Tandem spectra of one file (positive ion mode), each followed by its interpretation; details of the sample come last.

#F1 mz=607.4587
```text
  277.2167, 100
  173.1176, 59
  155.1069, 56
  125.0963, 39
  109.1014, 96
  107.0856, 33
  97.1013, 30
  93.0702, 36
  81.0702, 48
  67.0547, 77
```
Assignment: Low-mass fragments fit 173.1176 C9H17O3+, 155.1069 C9H15O2+, 125.0963 C8H13O+, 109.1014 C8H13+, 107.0856 C8H11+, 97.1013 C7H13+, 93.0702 C7H9+, 81.0702 C6H9+, 67.0547 C5H7+. Ranked ion formulas (unconfirmed): C36H63O7+ (score 0.31, explains 100%). It comes off at 10.6 min.

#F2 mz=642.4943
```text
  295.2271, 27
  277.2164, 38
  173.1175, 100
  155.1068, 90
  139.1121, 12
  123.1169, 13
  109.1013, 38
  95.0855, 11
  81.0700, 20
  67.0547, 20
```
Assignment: Ranked ion formulas (unconfirmed): C36H68NO8+ (score 0.84, explains 100%). Under C36H68NO8+: main product ions: 295.2271 C18H31O3+, 277.2164 C18H29O2+, 173.1175 C9H17O3+, 155.1068 C9H15O2+, 139.1121 C9H15O+, 123.1169 C9H15+, 109.1013 C8H13+, 95.0855 C7H11+, 81.0700 C6H9+, 67.0547 C5H7+. It comes off at 10.6 min.

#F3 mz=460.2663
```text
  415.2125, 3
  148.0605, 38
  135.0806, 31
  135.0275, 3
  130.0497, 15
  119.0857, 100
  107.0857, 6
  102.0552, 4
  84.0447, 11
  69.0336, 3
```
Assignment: Low-mass fragments fit 135.0806 C9H11O+, 130.0497 C5H8NO3+, 119.0857 C9H11+, 107.0857 C8H11+, 84.0447 C4H6NO+. Ranked ion formulas (unconfirmed): C21H38N3O8+ (score 0.10, explains 88%); C24H39NNaO6+ (score 0.09, explains 83%). It comes off at 10.4 min.

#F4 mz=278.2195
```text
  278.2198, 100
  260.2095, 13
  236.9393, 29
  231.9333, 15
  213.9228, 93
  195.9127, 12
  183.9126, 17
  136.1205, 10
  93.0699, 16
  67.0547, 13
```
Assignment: Composition C18H29O2+; not identified further. What was isolated is the M+1 isotope of that ion. It comes off at 10.2 min.

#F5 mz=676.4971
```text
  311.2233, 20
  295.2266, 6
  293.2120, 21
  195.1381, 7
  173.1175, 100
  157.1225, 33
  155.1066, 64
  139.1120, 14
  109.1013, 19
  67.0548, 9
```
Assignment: Ion formula probably C36H70NO10+. It comes off at 8.9 min.
Fragment ions: m/z 67.0548 C5H7+ | m/z 109.1013 C8H13+ | m/z 139.1120 C9H15O+ | m/z 155.1066 C9H15O2+ | m/z 157.1225 C9H17O2+ | m/z 173.1175 C9H17O3+ | m/z 195.1381 C12H19O2+ | m/z 293.2120 C18H29O3+ | m/z 295.2266 C18H31O3+ | m/z 311.2233 C18H31O4+

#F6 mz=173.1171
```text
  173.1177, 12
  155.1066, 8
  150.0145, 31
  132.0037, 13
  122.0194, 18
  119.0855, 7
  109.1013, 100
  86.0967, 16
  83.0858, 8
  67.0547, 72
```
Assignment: Precursor loses CH2O2 + H2O to 109.1013. Low-mass fragments fit 155.1066 C9H15O2+, 109.1013 C8H13+, 83.0858 C6H11+, 67.0547 C5H7+. It comes off at 9.1 min.

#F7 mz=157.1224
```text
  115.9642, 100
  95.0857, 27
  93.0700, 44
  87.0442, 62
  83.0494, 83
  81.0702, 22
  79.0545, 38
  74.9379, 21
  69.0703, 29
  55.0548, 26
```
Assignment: Composition C9H17O2+; not identified further. May be an in-source fragment. It comes off at 9.5 min.
Fragment ions: m/z 55.0548 C4H7+ | m/z 69.0703 C5H9+ | m/z 79.0545 C6H7+ | m/z 81.0702 C6H9+ | m/z 83.0494 C5H7O+ | m/z 87.0442 C4H7O2+ | m/z 93.0700 C7H9+ | m/z 95.0857 C7H11+

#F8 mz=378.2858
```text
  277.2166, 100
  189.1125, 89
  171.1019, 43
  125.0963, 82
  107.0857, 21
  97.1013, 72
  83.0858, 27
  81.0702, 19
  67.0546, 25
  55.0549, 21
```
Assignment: Ion C19H40NO6+, likely [M+NH4]+ of C19H36O6; structure open. It comes off at 10.0 min.
Fragment ions: m/z 55.0549 C4H7+ | m/z 67.0546 C5H7+ | m/z 81.0702 C6H9+ | m/z 83.0858 C6H11+ | m/z 97.1013 C7H13+ | m/z 107.0857 C8H11+ | m/z 125.0963 C8H13O+ | m/z 171.1019 C9H15O3+ | m/z 189.1125 C9H17O4+ | m/z 277.2166 C18H29O2+

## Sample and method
Instrument: Q Exactive
Extract: methanol-water 1:1
Material: Tomato
Method: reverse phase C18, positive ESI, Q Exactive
Dataset: Burger ingredients common human diet
Keywords: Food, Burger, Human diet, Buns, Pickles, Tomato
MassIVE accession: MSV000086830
